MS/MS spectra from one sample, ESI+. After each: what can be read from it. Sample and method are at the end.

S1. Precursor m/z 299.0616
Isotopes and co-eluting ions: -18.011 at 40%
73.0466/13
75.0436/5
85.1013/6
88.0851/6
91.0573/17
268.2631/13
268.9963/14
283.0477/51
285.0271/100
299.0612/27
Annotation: Fragments with one fitting formula: 85.1013 C6H13+, 75.0436 C3H7O2+. Retention 6.3 min.

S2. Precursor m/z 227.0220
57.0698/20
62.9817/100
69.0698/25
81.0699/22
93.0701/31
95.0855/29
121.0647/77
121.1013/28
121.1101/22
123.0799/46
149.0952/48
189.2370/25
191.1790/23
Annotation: Fragments with one fitting formula: 69.0698 C5H9+, 57.0698 C4H9+. The spectrum may be mixed. Retention 6.3 min.

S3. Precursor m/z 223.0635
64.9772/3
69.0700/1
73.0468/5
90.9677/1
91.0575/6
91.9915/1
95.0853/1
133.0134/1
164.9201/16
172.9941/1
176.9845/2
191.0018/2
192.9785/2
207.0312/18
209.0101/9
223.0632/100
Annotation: Likely siloxane background ion. Retention 6.3 min.

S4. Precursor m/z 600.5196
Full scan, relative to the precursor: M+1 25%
57.0701/36 <C4H9+>
61.0878/18
71.0856/35 <C5H11+>
81.0697/52 <C6H9+>
85.1011/32 <C6H13+>
95.0856/52 <C7H11+>
106.0197/22
155.1428/49 <C10H19O+>
217.0585/23
284.3548/22
354.8908/21
362.9427/23
383.3134/60 <C23H43O4+>
402.1393/27
411.3486/100
Annotation: Composition C35H70NO6+; not identified further. Class: Glycerolipids. Retention 6.3 min.

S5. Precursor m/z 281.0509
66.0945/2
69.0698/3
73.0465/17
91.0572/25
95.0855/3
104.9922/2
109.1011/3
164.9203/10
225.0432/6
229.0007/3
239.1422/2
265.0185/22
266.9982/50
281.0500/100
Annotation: Likely siloxane background ion. Retention 6.4 min.

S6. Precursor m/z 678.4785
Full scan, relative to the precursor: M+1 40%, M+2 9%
71.0855/43 <C5H11+>
76.0254/25
85.1013/33 <C6H13+>
89.0598/100 <C4H9O2+>
91.9912/37
121.0648/36 <C8H9O+>
131.1174/28
133.0856/73 <C6H13O3+>
147.0806/37 <C10H11O+>
208.8599/32
247.2050/47 <C17H27O+>
290.8401/32
291.2308/40 <C19H31O2+>
333.1974/30
Annotation: Tentatively CC(C)CCCCCCc1ccc(OCCOCCOCCOCCOCCOCCOCCOCCOCCOCCO)cc1 or a related isomer (C35H64O11, [M+NH4]+). Class: Phenol ethers. Retention 6.4 min.
Chance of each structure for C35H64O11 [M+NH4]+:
  CCCCCCCCCc1ccc(OCCOCCOCCOCCOCCOCCOCCOCCOCCOCCO)cc1 (0.29)
  CCCCCCC(C)(C)c1ccc(OCCOCCOCCOCCOCCOCCOCCOCCOCCOCCO)cc1 (0.14)
  CC(C)C(C)CC(C)(C)c1ccc(OCCOCCOCCOCCOCCOCCOCCOCCOCCOCCO)cc1 (0.06)
  CC(C)CCCCCCc1ccc(OCCOCCOCCOCCOCCOCCOCCOCCOCCOCCO)cc1 (0.03)
  other (0.48)

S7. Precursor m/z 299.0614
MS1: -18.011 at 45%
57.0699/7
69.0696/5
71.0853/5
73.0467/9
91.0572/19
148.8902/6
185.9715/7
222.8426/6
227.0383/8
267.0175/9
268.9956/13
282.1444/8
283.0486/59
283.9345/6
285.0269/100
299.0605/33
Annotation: Fragments with one fitting formula: 71.0853 C5H11+, 69.0696 C5H9+, 57.0699 C4H9+. Retention 6.4 min.

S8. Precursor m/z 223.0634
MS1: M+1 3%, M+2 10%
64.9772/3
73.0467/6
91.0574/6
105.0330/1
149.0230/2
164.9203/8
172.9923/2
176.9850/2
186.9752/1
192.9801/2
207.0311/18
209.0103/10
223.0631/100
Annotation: Likely siloxane background ion. Retention 6.4 min.

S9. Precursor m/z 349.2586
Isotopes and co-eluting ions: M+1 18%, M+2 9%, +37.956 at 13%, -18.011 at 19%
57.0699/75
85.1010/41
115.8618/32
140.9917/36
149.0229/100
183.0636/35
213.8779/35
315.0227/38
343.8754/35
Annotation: Tentative composition C18H37O6+. Retention 6.4 min.

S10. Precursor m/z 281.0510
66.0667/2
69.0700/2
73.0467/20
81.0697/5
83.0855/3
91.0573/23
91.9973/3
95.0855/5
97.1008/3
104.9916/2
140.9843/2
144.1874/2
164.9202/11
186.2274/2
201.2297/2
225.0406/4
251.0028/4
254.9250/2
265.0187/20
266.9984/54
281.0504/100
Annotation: Likely siloxane background ion. Retention 6.5 min.

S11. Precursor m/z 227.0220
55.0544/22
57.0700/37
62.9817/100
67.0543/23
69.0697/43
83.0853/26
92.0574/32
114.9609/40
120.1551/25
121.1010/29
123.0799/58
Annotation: Fragments with one fitting formula: 69.0697 C5H9+, 67.0543 C5H7+, 57.0700 C4H9+, 55.0544 C4H7+. The spectrum may be mixed. Retention 6.5 min.

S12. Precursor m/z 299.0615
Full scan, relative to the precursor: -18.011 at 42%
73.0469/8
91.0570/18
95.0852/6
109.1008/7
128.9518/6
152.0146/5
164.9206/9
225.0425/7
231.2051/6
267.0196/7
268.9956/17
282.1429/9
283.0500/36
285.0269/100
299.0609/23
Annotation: Fragments with one fitting formula: 95.0852 C7H11+. Retention 6.5 min.

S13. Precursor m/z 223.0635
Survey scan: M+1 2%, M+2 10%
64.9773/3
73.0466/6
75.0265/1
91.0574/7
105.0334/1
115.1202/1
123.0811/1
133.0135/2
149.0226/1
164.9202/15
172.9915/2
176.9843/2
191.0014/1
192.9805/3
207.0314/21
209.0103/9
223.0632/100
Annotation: Likely siloxane background ion. Retention 6.5 min.

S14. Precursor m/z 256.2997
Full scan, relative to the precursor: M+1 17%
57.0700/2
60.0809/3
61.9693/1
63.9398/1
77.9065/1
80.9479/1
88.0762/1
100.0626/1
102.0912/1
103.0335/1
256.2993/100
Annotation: Tentatively Trimethyltetradecylammonium, CCCCCCCCCCCCCC[N+](C)(C)C or a related isomer (C17H38N, [M]+). Retention 6.6 min.

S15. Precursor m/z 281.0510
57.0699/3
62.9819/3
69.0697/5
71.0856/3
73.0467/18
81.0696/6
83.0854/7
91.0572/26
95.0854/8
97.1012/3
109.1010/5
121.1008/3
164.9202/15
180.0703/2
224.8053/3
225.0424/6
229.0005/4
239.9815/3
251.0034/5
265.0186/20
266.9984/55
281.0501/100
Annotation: Likely siloxane background ion. Retention 6.6 min.

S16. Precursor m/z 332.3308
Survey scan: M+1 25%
58.0653/13 <C3H8N+>
91.0541/42 <C7H7+>
171.0140/4
172.0137/3
240.1144/2
240.2679/31 <C16H34N+ loss of C7H8>
308.2112/1
332.3303/100 <precursor>
Annotation: Tentatively Benzyl-dimethyl-tetradecylammonium, CCCCCCCCCCCCCC[N+](C)(C)Cc1ccccc1 or a related isomer (C23H42N, [M]+). Class: Benzene and substituted derivatives. Retention 6.6 min.
Chance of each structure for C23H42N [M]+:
  Benzyl-dimethyl-tetradecylammonium, CCCCCCCCCCCCCC[N+](C)(C)Cc1ccccc1 (0.62)
  other (0.38)

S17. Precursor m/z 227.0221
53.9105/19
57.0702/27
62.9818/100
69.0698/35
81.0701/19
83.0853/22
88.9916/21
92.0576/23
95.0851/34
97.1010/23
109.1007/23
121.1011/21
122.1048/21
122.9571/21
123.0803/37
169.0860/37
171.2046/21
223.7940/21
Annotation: Fragments with one fitting formula: 69.0698 C5H9+, 57.0702 C4H9+. The spectrum may be mixed. Retention 6.6 min.

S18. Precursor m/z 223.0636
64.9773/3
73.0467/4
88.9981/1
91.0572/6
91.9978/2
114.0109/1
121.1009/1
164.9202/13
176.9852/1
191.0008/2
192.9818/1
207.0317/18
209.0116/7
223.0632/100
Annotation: Likely siloxane background ion. Retention 6.6 min.

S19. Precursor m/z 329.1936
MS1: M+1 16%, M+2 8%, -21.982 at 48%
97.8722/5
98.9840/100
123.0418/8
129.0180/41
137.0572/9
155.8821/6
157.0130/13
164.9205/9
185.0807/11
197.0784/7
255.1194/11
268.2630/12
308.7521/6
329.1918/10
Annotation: Candidate ion formulas, none certain: C15H30NaO6+ 0.20. Retention 6.7 min.

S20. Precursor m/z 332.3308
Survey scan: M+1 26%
58.0652/13 <C3H8N+>
91.0540/37 <C7H7+>
98.9838/1
153.0032/1
155.0191/2
171.0144/6
172.0141/4
239.1119/1
240.1144/4
240.2682/27 <C16H34N+ loss of C7H8>
308.2155/3
332.3304/100 <precursor>
Annotation: Tentatively Benzyl-dimethyl-tetradecylammonium, CCCCCCCCCCCCCC[N+](C)(C)Cc1ccccc1 or a related isomer (C23H42N, [M]+). Class: Benzene and substituted derivatives. Retention 6.7 min.
Chance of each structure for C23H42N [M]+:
  Benzyl-dimethyl-tetradecylammonium, CCCCCCCCCCCCCC[N+](C)(C)Cc1ccccc1 (0.62)
  other (0.38)

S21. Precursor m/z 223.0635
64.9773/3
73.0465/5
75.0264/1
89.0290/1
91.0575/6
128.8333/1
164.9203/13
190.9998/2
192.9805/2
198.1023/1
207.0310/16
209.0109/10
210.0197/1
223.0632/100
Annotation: Likely siloxane background ion. Retention 6.8 min.

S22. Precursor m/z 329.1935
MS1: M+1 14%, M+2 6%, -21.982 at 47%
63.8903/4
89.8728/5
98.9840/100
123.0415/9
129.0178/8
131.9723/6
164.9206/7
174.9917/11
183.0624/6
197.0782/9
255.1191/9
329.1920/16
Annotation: Candidate ion formulas, none certain: C15H30NaO6+ 0.36. Retention 6.8 min.

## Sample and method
Sample origin: Homo sapiens
Acquired on: Thermo Q Exactive Orbitrap
Run details: method: reversed phase C18, positive mode; material: lung cancer cells; genotype: wild type; time: 24 hours; strain: A549; treatment: 10pc FBS and [U-13C6] glucose
Title: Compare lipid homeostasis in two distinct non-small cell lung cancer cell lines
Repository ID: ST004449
